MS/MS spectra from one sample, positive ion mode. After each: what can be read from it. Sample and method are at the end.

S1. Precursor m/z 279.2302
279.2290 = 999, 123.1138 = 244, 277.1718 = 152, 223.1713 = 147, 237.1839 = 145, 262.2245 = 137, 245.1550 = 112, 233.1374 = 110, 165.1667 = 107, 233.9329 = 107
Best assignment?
Tentative composition C18H31O2+. Observed at 554 s.

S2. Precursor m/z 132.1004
86.0955 = 999 C5H12N+ (CH2O2 lost), 132.1007 = 545 C6H14NO2+ (precursor), 115.9633 = 195, 97.0089 = 155, 113.9622 = 130, 78.9972 = 75, 126.9651 = 65, 116.9765 = 63, 121.9651 = 48, 106.0109 = 46
What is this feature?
Ion C6H14NO2+, likely [M+H]+ of C6H13NO2; structure open. Likely class: Carboxylic acids and derivatives. This scan alone may not settle the call. (p = 0.91). Observed at 555 s.
Possible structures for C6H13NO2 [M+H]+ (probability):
  Leucine, CC(C)CC(N)C(=O)O (0.47)
  Isoleucine, CCC(C)C(N)C(=O)O (0.06)
  not listed (0.47)

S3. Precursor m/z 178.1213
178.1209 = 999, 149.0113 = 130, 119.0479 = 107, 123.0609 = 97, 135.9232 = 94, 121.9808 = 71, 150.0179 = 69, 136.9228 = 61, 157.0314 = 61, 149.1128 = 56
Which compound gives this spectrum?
The ion is C11H16NO+. This scan alone may not settle the call. Observed at 519 s.

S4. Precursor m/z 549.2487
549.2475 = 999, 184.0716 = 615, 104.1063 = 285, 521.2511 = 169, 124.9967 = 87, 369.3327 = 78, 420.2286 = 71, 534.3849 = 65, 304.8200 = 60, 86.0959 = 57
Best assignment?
Mass differences fit CO to 521.2511. Small ions: 104.1063 C5H14NO+, 86.0959 C5H12N+. No confident formula. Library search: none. Observed at 563 s.

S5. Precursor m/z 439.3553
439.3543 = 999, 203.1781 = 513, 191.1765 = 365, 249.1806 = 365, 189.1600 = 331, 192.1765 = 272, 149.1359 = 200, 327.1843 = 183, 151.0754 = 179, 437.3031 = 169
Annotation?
The ion is C30H47O2+. Observed at 565 s.

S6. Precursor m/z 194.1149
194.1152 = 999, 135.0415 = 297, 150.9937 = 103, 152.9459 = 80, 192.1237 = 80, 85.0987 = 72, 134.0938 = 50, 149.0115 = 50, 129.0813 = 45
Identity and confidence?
Mass differences fit C3H9N to 135.0415, C2H4O2 to 134.0938. No confident formula. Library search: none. Observed at 556 s.

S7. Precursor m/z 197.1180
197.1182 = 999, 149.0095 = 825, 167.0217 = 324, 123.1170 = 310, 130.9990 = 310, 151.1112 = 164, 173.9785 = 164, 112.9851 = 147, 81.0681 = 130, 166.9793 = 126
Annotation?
Mass differences fit CH2O2 to 151.1112, C2H2O3 to 123.1170. Small ions: 151.1112 C10H15O+. No confident formula. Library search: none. Observed at 549 s.

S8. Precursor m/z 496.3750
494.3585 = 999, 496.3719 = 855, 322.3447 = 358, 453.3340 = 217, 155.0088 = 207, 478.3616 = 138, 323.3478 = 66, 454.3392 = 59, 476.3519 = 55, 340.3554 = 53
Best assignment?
The ion is C25H55NO6P+. Observed at 571 s.

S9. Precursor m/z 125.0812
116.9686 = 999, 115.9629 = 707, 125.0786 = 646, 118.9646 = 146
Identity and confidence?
Tentative composition C5H9N4+. This scan alone may not settle the call. Observed at 566 s.

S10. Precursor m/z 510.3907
510.3894 = 999 C26H57NO6P+ (precursor), 184.0714 = 270 C5H15NO4P+, 104.1054 = 266 C5H14NO+, 124.9992 = 87 C2H6O4P+, 508.3663 = 82, 86.0963 = 47 C5H12N+, 138.0745 = 26, 105.1120 = 23, 213.1660 = 23, 422.3702 = 22 C23H53NO3P+ (C3H4O3 lost)
What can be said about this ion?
A weak lead: LPC O-18:0, C26H56NO6P, [M+H]+. (p = 0.58). Observed at 520 s.

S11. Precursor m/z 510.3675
142.0247 = 999 C2H9NO4P+, 369.3455 = 507, 510.3613 = 226 C29H53NO4P+ (precursor), 370.3397 = 115, 161.1281 = 60, 341.3019 = 51, 175.1479 = 43, 371.3578 = 39, 492.3306 = 35, 147.1183 = 29
Which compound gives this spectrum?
Tentatively CC(C)CCCC(C)C1CCC2C3CC=C4CC(OP(=O)(O)OCCN)CCC4(C)C3CCC12C or a related isomer (C29H52NO4P, [M+H]+). This scan alone may not settle the call. (p = 0.54). Observed at 555 s.
Possible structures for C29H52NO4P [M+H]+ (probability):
  CC(C)CCCC(C)C1CCC2C3CC=C4CC(OP(=O)(O)OCCN)CCC4(C)C3CCC12C (0.16)
  not listed (0.84)

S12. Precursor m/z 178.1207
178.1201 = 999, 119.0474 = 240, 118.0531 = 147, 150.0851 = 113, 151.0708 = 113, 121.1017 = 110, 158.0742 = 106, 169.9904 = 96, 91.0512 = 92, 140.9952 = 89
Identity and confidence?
The ion is C11H16NO+. This scan alone may not settle the call. Observed at 553 s.

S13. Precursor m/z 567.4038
423.3603 = 999 C30H47O+ (C6H8O4 lost), 424.3641 = 250, 145.0480 = 129 C6H9O4+, 201.1620 = 42 C15H21+, 202.1654 = 40, 405.3533 = 40, 567.4055 = 38 C36H55O5+ (precursor), 215.1762 = 35, 203.1780 = 33, 149.1337 = 33
Which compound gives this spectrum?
Tentative composition C36H55O5+. (p = 0.88). Observed at 557 s.
Possible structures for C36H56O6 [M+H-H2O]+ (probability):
  CC1=C(O)C(=O)CC(OC2CC(C)(C)CC3C4=CCC5C6(C)CCC(O)C(C)(CO)C6CCC5(C)C4(C)CCC23C)O1 (0.14)
  not listed (0.86)

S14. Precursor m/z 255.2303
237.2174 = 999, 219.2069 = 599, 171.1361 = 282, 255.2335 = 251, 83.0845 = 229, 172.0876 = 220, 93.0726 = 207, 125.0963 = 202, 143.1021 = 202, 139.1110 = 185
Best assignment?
The ion is C16H31O2+. Observed at 570 s.

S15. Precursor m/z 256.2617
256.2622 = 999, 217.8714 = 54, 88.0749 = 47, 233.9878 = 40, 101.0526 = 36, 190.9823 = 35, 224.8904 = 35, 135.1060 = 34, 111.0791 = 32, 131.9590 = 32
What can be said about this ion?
Tentative composition C16H34NO+. This scan alone may not settle the call. Observed at 563 s.

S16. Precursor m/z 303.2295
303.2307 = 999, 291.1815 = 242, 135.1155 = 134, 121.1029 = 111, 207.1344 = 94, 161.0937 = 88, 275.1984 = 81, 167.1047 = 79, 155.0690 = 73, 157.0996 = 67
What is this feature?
The ion is C20H31O2+. This scan alone may not settle the call. Observed at 550 s.

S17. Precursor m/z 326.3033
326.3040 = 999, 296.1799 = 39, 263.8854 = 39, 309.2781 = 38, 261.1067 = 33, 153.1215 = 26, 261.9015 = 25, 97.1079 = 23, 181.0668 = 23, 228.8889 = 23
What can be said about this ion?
The ion is C20H40NO2+. Observed at 550 s.

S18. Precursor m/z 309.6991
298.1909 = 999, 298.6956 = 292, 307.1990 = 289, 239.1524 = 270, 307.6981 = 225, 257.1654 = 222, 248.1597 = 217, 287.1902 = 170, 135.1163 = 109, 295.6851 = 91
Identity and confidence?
No confident formula. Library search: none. Observed at 529 s.

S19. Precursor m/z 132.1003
132.1004 = 999 C6H14NO2+ (precursor), 86.0968 = 742 C5H12N+ (CH2O2 lost), 115.9657 = 82, 121.9678 = 77, 107.0127 = 71, 88.0042 = 69, 112.0168 = 62, 122.9600 = 57, 126.0067 = 57, 97.0075 = 51
What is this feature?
Tentatively Leucine, CC(C)CC(N)C(=O)O or a related isomer (C6H13NO2, [M+H]+). Likely class: Carboxylic acids and derivatives. (p = 0.51). Observed at 516 s.
Possible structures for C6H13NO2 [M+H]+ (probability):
  Leucine, CC(C)CC(N)C(=O)O (0.51)
  Isoleucine, CCC(C)C(N)C(=O)O (0.07)
  not listed (0.42)

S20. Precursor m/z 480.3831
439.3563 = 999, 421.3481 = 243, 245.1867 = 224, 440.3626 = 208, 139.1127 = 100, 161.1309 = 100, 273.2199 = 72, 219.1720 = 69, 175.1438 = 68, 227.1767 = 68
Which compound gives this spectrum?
Small ions: 161.1309 C12H17+. No confident formula. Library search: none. Observed at 529 s.

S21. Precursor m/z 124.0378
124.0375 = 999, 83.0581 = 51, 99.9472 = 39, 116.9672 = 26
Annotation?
Tentative composition C6H6NO2+. This scan alone may not settle the call. Observed at 552 s.

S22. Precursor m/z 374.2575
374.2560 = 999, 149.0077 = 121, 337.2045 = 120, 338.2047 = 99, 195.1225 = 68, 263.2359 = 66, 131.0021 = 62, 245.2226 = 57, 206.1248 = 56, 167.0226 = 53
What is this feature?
No confident formula. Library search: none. Observed at 549 s.

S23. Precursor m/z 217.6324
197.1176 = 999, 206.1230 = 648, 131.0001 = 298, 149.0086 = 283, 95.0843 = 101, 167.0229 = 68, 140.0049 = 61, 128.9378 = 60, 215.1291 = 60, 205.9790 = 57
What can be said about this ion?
No confident formula. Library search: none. Observed at 547 s.

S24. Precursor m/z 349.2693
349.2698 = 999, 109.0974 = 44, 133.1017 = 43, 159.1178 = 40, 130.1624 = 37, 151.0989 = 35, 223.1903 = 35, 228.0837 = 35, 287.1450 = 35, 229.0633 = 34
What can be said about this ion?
The ion is C20H38NaO3+. This ion alone may not settle the call. Observed at 577 s.

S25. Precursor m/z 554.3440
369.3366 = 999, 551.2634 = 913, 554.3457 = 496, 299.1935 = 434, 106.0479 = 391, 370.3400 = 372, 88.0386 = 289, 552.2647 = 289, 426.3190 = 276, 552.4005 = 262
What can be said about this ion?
The ion is C26H53NO9P+. Observed at 569 s.

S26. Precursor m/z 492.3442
492.3420 = 999 C25H51NO6P+ (precursor), 320.3301 = 363 C22H42N+ (C3H9O6P lost), 338.3398 = 112 C22H44NO+ (C3H7O5P lost), 155.0107 = 89, 355.3232 = 83, 142.0285 = 54, 265.0044 = 48, 339.3438 = 44, 95.0872 = 42, 330.9823 = 41
Annotation?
Tentative composition C25H51NO6P+. Likely class: Glycerophospholipids. (p = 0.83). Observed at 528 s.

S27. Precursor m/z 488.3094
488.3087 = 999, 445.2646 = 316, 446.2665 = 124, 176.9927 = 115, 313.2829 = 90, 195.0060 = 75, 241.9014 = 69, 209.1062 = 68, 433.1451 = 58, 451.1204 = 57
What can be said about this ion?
A weak lead: LPE O-18:1, C23H48NO6P, [M+Na]+. Observed at 519 s.

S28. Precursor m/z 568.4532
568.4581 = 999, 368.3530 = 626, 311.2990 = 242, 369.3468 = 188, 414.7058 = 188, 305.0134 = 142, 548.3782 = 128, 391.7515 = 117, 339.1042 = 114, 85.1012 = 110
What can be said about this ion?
Small ions: 85.1012 C6H13+. No confident formula. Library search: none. Observed at 572 s.

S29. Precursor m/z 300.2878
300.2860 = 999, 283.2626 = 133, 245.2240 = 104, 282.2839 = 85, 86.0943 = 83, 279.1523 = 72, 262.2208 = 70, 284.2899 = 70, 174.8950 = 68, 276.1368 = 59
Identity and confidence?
The ion is C18H38NO2+. Observed at 531 s.

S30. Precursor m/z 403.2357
403.2362 = 999 C26H31N2O2+ (precursor), 228.1351 = 157 C15H18NO+ (C11H13NO lost), 188.1053 = 151 C12H14NO+, 388.2068 = 87, 373.1857 = 70 C24H25N2O2+ (C2H6 lost), 187.0961 = 65, 202.1212 = 64 C13H16NO+, 213.1137 = 47 C14H15NO+•, 331.1763 = 47 C22H23N2O+ (C4H8O lost), 344.1819 = 39
Identity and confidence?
Tentative composition C26H31N2O2+. This scan alone may not settle the call. (p = 0.70). Observed at 543 s.

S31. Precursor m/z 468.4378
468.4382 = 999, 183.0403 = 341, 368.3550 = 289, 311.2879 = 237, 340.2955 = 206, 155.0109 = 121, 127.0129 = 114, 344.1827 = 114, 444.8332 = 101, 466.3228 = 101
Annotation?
Tentative composition C29H58NO3+. This scan alone may not settle the call. Observed at 561 s.

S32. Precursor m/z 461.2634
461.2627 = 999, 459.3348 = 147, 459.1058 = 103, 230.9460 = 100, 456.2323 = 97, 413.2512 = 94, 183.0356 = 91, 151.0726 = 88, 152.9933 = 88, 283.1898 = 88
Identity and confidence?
Tentative composition C21H43NaO7P+. This ion alone may not settle the call. Observed at 543 s.

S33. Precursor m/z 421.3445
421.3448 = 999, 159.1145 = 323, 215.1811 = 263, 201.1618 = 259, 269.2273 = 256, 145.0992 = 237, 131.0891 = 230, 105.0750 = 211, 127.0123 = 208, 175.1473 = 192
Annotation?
Tentative composition C30H45O+. Observed at 529 s.

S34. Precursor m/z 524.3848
142.0247 = 999 C2H9NO4P+, 383.3644 = 407 C28H47+ (C2H8NO4P lost), 161.1332 = 128, 384.3682 = 118, 381.3557 = 96, 473.2098 = 92, 226.0688 = 81, 233.2263 = 77, 498.5039 = 75, 341.2995 = 73
Annotation?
Tentative composition C30H55NO4P+. (p = 0.81). Observed at 573 s.

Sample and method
Species: Mus musculus
Mass spectrometer: maXis
Material: feces
Strain: C57Bl/6
Extract: ethanol-water (9:1)
Antibiotics: none
Treatment: normal chow diet
Time: 6 months
Method: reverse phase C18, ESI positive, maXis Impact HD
Genotype: wild type
Dataset: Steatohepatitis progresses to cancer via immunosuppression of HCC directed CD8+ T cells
